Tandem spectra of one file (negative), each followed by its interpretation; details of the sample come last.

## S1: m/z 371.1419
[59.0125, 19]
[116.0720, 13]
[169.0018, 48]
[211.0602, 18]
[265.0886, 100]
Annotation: By mass alone: 116.0720 C5H10NO2-, 59.0125 C2H3O2-. The spectrum may be mixed. Elutes at 3.7 min. CE 30.

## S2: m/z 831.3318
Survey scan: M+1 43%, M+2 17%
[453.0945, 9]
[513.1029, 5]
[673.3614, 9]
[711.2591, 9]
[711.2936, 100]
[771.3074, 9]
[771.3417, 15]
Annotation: Tentative composition C38H55O20-. This scan alone may not settle the call. Elutes at 3.5 min. CE 30.
Fragment ions: 711.2591: C37H43O14-; 711.2936: C34H47O16-; 771.3074: C36H51O18-

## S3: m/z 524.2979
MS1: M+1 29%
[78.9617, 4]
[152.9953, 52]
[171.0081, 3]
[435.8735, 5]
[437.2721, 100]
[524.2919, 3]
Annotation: Probably LPS 18:0, C24H48NO9P, as [M-H]-. Elutes at 3.8 min. CE 30.

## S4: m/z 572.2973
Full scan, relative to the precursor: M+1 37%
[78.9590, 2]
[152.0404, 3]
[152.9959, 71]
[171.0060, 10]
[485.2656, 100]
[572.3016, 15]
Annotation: Tentatively the lipid LPS 22:4 (C28H48NO9P, [M-H]-). Elutes at 3.6 min. CE 30.
Fragment ions: 152.9959: C3H6O5P-; 171.0060: C3H8O6P-; 485.2656: C25H42O7P-; 572.3016: C28H47NO9P- (precursor)

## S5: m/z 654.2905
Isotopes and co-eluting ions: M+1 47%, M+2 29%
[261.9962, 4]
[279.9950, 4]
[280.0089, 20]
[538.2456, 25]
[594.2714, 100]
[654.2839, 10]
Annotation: Precursor loses C2H4O2 to 594.2714. Ranked ion formulas (unconfirmed): C35H44NO11- 0.20. Elutes at 3.7 min. CE 30.

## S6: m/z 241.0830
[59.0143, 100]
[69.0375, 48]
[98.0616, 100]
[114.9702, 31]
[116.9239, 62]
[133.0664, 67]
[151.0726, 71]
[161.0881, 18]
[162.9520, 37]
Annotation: Ranked ion formulas (unconfirmed): C10H13N2O5- 0.50. If right, neutral C10H14N2O5, [M-H]-. If C10H13N2O5-: fragments: 133.0664 C9H9O-, 98.0616 C5H8NO-, 59.0143 C2H3O2-. The spectrum may be mixed. Elutes at 3.8 min. CE 30.

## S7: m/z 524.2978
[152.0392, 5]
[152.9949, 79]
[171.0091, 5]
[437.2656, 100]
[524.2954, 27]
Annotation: Probably LPS 18:0, C24H48NO9P, as [M-H]-. Elutes at 3.7 min. CE 30.
Fragment ions: 152.9949: C3H6O5P-; 437.2656: C21H42O7P-; 524.2954: C24H47NO9P- (precursor)

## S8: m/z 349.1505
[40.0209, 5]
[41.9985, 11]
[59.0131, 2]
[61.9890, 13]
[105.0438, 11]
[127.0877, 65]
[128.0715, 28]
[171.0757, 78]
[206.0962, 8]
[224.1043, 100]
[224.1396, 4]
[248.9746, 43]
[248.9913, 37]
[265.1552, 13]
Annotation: By mass alone: 40.0209 C2H2N-. Ranked ion formulas (unconfirmed): C16H21N4O5- 0.20. Elutes at 3.6 min. CE 30.

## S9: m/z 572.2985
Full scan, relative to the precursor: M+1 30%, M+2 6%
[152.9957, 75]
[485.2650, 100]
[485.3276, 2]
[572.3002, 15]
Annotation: Tentatively the lipid LPS 22:4 (C28H48NO9P, [M-H]-). Elutes at 3.7 min. CE 30.
Fragment ions: 152.9957: C3H6O5P-; 485.2650: C25H42O7P-; 572.3002: C28H47NO9P- (precursor)

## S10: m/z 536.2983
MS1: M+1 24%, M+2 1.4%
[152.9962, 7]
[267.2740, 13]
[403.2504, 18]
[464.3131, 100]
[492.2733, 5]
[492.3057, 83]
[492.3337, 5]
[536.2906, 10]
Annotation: Precursor loses CO2 to 492.3057. Ranked ion formulas (unconfirmed): C25H47NO9P- 0.75. If right, neutral C25H48NO9P, [M-H]-. If C25H47NO9P-: main product ions: 492.3057 C24H47NO7P-, 492.2733 C23H43NO8P-, 464.3131 C23H47NO6P-, 152.9962 C3H6O5P-. Elutes at 3.7 min. CE 30.

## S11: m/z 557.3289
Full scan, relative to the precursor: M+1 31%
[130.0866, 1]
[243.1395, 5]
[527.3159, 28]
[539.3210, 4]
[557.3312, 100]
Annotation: Likely formula C25H46N6O8 ([M-H]-, ion C25H45N6O8-). Elutes at 3.7 min. CE 30.
Fragment ions: 527.3159: C24H43N6O7-; 539.3210: C25H43N6O7-; 557.3312: C25H45N6O8- (precursor)

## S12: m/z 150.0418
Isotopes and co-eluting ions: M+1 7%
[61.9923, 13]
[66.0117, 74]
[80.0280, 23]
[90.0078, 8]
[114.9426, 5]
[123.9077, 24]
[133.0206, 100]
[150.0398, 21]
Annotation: The ion is C5H4N5O-. This scan alone may not settle the call. Some main peaks are unassigned, so the spectrum may be mixed. Elutes at 3.6 min. CE 30.

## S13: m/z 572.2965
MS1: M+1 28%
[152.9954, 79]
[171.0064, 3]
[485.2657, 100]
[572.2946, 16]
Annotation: Tentatively the lipid LPS 22:4 (C28H48NO9P, [M-H]-). Elutes at 3.7 min. CE 30.
Fragment ions: 152.9954: C3H6O5P-; 485.2657: C25H42O7P-; 572.2946: C28H47NO9P- (precursor)

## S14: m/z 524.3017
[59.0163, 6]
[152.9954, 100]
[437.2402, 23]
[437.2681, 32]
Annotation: Tentatively the lipid LPS 18:0 (C24H48NO9P, [M-H]-). Elutes at 3.7 min. CE 30.
Fragment ions: 152.9954: C3H6O5P-; 437.2681: C21H42O7P-

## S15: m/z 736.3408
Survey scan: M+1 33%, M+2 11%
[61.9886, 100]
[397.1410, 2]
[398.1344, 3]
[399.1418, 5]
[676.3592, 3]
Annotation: Ranked ion formulas (unconfirmed): C33H54NO17- 0.40. Elutes at 3.5 min. CE 30.

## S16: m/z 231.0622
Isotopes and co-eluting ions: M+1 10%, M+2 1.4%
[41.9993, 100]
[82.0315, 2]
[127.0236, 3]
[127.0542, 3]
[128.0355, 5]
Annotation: Likely formula C8H12N2O6 ([M-H]-, ion C8H11N2O6-). This scan alone may not settle the call. Elutes at 3.7 min. CE 30.
Fragment ions: 41.9993: CNO-; 128.0355: C5H6NO3-

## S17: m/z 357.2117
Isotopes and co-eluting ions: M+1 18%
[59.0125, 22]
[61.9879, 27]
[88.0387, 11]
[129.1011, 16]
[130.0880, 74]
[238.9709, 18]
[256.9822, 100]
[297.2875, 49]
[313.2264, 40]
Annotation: Tentative composition C16H29N4O5-. Possibly formed in the source. Elutes at 3.7 min. CE 30.

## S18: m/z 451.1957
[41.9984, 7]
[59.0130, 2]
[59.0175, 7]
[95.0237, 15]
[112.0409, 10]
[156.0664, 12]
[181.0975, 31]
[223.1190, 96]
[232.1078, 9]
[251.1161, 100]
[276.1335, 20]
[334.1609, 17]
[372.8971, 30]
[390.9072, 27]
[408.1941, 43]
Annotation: Precursor loses HNCO to 408.1941. By mass alone: 112.0409 C5H6NO2-. Elutes at 3.6 min. CE 30.

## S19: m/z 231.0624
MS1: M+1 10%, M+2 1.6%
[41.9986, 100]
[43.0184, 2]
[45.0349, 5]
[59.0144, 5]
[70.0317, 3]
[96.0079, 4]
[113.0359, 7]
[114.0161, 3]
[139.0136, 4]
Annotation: Likely formula C8H12N2O6 ([M-H]-, ion C8H11N2O6-). Elutes at 3.5 min. CE 30.
Fragment ions: 41.9986: CNO-; 45.0349: C2H5O-; 59.0144: C2H3O2-; 96.0079: C4H2NO2-; 113.0359: C4H5N2O2-; 139.0136: C5H3N2O3-

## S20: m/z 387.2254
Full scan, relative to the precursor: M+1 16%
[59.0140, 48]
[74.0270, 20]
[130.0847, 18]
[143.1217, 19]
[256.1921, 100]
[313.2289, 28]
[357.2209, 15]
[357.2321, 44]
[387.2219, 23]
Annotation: Tentative composition C17H31N4O6-. This scan alone may not settle the call. Elutes at 3.8 min. CE 30.
Fragment ions: 59.0140: C2H3O2-; 256.1921: C14H26NO3-; 387.2219: C17H31N4O6- (precursor)

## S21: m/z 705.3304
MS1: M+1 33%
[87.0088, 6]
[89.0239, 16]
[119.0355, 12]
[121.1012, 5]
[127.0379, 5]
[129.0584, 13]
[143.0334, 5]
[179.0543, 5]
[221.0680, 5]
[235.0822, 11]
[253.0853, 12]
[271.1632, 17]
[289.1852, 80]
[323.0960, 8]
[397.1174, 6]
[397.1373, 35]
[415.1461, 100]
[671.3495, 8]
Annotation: By mass alone: 89.0239 C3H5O3-, 87.0088 C3H3O3-. Commonly read as 89.0239 (lactate), though other structures fit. Elutes at 3.7 min. CE 30.

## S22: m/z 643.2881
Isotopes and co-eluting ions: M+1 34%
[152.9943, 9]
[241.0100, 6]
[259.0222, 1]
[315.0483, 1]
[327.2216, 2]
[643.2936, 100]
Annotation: Probably LPI 22:6, C31H49O12P, as [M-H]-. This scan alone may not settle the call. Elutes at 3.8 min. CE 30.
Fragment ions: 152.9943: C3H6O5P-; 241.0100: C6H10O8P-; 643.2936: C31H48O12P- (precursor)

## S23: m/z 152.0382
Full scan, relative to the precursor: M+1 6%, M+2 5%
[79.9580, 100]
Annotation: Tentative composition C5H4N5O-. The selected precursor is its M+2 isotope peak. Elutes at 3.7 min. CE 30.

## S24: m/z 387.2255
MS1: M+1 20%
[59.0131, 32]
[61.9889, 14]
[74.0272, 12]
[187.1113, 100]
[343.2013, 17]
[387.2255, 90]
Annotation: Tentative composition C17H31N4O6-. This scan alone may not settle the call. Elutes at 3.8 min. CE 30.
Fragment ions: 59.0131: C2H3O2-; 343.2013: C15H27N4O5-; 387.2255: C17H31N4O6- (precursor)

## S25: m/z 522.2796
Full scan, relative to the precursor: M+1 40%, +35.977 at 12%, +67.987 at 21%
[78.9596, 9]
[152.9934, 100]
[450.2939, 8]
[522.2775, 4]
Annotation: The ion is C24H45NO9P-. This scan alone may not settle the call. Some main peaks are unassigned, so the spectrum may be mixed. Elutes at 3.7 min. CE 30.

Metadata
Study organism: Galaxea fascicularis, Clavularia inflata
MS platform: ABI Sciex 6600 TripleTOF
Sample: time: 72 h; method: HILIC, negative mode; treatment: control (27 °C); material: whole coral holobiont; chromatography: HILIC; ACQUITY UPLC BEH Amide (100 x 2.1mm,1.7um)
Study: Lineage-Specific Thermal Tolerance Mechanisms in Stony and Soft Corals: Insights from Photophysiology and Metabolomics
